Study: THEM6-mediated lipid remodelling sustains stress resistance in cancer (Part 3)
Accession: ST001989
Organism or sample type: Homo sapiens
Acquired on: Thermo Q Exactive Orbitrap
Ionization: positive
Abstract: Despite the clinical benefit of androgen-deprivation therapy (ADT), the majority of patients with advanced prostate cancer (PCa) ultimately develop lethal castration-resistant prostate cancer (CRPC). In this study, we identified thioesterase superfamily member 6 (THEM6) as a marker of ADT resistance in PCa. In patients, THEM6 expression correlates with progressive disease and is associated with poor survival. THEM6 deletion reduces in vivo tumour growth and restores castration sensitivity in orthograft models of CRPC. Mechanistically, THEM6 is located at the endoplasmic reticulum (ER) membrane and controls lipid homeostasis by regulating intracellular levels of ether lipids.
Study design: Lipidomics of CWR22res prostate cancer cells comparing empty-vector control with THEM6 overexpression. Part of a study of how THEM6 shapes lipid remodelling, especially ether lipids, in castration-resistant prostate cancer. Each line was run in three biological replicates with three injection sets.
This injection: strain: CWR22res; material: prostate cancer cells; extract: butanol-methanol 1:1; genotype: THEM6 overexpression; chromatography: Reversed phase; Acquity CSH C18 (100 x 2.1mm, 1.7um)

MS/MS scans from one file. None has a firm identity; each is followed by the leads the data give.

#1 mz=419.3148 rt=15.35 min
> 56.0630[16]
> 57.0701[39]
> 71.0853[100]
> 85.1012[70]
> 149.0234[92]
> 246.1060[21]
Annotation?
Candidate ion formulas, none certain: C26H43O4+, score 0.81. The first would be C26H42O4 as [M+H]+. Assuming C26H43O4+: main product ions: 149.0234 C8H5O3+, 85.1012 C6H13+, 71.0853 C5H11+, 57.0701 C4H9+. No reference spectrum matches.

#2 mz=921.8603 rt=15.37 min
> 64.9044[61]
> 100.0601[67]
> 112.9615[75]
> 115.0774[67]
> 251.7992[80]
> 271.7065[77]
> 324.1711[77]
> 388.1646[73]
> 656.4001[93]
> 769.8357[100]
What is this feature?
Ion formula C57H113N2O6+; adduct and structure open. Another ion of the same compound would help confirm this. Some main peaks are unassigned, so the spectrum may be mixed.

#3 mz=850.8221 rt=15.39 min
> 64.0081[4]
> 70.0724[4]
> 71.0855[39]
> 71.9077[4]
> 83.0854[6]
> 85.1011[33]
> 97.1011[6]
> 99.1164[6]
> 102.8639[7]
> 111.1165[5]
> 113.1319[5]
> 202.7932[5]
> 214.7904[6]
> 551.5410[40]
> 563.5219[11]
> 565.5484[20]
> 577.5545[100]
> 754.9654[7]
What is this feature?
Tentative composition C54H108NO5+.
Peak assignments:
  577.5545 C38H73O3+
  113.1319 C8H17+
  111.1165 C8H15+
  99.1164 C7H15+
  97.1011 C7H13+
  85.1011 C6H13+
  83.0854 C6H11+
  71.0855 C5H11+

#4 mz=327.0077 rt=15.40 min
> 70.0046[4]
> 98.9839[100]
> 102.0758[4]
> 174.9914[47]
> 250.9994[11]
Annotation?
Tentative composition C9H19Cl3O4P+.

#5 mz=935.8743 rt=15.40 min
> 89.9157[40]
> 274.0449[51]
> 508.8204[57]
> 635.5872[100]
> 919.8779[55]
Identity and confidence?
Ion formula C58H115N2O6+; adduct and structure open. Another ion of the same compound would help confirm this.

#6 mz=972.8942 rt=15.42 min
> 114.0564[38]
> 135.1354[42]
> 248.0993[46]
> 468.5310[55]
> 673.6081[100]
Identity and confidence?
Tentative composition C62H118NO6+.

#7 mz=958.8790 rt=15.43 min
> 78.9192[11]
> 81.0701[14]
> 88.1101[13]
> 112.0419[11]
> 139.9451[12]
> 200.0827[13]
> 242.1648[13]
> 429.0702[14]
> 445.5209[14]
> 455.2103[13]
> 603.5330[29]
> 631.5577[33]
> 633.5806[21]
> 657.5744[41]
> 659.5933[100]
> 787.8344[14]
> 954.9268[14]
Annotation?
Ion formula C61H116NO6+; adduct and structure open.

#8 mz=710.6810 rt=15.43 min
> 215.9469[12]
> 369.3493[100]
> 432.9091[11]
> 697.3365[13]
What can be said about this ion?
Tentatively the lipid CE 21:1 (C48H84O2, [M+NH4]+). Estimated probability 0.58.
Peak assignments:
  369.3493 C27H45+

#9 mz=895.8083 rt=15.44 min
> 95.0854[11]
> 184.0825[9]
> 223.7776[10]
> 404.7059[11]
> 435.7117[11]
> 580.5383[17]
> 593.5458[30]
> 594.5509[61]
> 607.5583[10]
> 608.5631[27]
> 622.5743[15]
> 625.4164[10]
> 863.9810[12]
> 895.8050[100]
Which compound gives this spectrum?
Ion formula C57H108NaO5+; adduct and structure open. Another ion of the same compound would help confirm this.

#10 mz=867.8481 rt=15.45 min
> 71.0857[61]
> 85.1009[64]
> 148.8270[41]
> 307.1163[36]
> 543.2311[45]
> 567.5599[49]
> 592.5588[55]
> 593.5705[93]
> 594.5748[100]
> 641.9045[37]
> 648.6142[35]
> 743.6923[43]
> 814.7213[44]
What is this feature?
Tentative composition C54H111N2O5+. Another ion of the same compound would help confirm this.

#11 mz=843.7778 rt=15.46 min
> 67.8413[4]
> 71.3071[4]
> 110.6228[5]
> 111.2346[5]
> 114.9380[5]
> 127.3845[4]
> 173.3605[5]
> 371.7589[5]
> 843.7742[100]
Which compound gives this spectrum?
Ion formula C53H104NaO5+; adduct and structure open. Another ion of the same compound would help confirm this.

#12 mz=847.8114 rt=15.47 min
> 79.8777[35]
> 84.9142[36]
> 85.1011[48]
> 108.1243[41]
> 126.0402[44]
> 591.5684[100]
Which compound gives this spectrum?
Ion C55H107O5+, likely [M+H]+ of C55H106O5; structure open. Some main peaks are unassigned, so the spectrum may be mixed.

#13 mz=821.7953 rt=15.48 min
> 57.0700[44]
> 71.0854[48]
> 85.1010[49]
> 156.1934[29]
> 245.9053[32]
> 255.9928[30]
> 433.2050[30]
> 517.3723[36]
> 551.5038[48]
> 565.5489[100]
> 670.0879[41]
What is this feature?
Tentative composition C53H105O5+. Some main peaks are unassigned, so the spectrum may be mixed.

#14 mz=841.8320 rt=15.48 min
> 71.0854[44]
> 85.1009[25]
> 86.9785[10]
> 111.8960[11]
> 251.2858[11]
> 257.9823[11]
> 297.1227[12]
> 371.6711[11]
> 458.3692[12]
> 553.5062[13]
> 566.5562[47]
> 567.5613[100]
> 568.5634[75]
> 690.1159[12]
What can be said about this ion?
Formula: undetermined. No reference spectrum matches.

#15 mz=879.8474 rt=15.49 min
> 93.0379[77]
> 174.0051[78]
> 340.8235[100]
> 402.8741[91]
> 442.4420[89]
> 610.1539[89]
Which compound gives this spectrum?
Ion formula C55H111N2O5+; adduct and structure open. Another ion of the same compound would help confirm this. Some main peaks are unassigned, so the spectrum may be mixed.
